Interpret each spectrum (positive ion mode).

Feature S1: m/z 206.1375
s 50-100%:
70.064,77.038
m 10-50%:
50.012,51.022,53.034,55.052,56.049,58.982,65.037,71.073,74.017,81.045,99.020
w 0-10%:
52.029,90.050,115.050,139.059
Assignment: Formula candidates: C9H20NO4+ (score 0.62, explains 53%). Under C9H20NO4+: fragment formulas: 77.038 C6H5+, 65.037 C5H5+, 55.052 C4H7+, 51.022 C4H3+. Retention time: 1.4 min.

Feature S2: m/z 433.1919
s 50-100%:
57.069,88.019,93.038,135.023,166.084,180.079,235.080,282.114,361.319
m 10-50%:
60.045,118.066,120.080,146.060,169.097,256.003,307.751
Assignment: Fragments with one fitting formula: 60.045 C2H6NO+, 57.069 C4H9+. Formula candidates: C26H29N2O2S+ (score 0.13, explains 82%). Retention time: 1.4 min.

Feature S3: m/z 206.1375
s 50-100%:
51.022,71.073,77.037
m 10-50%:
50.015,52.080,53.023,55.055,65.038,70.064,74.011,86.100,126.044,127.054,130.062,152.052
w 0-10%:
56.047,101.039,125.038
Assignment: Formula candidates: C9H20NO4+ (score 0.52, explains 56%). Under C9H20NO4+: fragments: 101.039 C8H5+, 77.037 C6H5+, 65.038 C5H5+, 55.055 C4H7+, 51.022 C4H3+. Retention time: 1.4 min.

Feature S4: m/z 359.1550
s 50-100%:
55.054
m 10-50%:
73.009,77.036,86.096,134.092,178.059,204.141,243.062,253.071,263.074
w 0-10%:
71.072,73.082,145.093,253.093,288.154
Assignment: Fragments with one fitting formula: 86.096 C5H12N+, 55.054 C4H7+. Often a marker: 86.096 (leucine or isoleucine immonium); isomers are possible. Retention time: 1.5 min.

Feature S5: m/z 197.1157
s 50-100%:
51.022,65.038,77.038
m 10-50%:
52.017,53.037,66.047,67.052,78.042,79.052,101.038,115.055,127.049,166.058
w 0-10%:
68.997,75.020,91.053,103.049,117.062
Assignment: Likely formula C11H16O3 ([M+H]+, ion C11H17O3+). Retention time: 1.4 min.
Assigned peaks: m/z 51.022 C4H3+; m/z 53.037 C4H5+; m/z 65.038 C5H5+; m/z 68.997 C3HO2+; m/z 77.038 C6H5+; m/z 79.052 C6H7+; m/z 91.053 C7H7+; m/z 101.038 C8H5+; m/z 115.055 C9H7+

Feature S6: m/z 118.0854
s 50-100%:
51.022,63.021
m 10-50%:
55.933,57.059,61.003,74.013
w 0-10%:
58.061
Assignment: The ion is C5H12NO2+. Some main peaks are unassigned, so the spectrum may be mixed. Retention time: 1.4 min.

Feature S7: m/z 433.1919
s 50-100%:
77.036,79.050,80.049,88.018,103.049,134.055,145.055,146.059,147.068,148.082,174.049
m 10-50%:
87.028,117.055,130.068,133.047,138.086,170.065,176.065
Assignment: Unknown. Retention time: 1.5 min.

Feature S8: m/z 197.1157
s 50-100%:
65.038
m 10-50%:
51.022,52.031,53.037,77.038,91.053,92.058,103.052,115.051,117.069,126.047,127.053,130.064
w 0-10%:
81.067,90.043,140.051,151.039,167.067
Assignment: Likely formula C11H16O3 ([M+H]+, ion C11H17O3+). This scan alone may not settle the call. Retention time: 1.4 min.
Assigned peaks: m/z 51.022 C4H3+; m/z 65.038 C5H5+; m/z 77.038 C6H5+; m/z 91.053 C7H7+; m/z 117.069 C9H9+; m/z 127.053 C10H7+

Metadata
Source: Antarctic bacteria
MS platform: Agilent QTOF
Preparation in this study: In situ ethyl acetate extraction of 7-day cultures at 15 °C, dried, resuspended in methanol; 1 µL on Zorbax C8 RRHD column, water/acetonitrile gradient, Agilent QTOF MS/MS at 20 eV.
Medium: CGA
Project: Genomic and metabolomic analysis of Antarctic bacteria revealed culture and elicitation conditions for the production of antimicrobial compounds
Keywords: Metabolome, Antarctic, Bacteria
MassIVE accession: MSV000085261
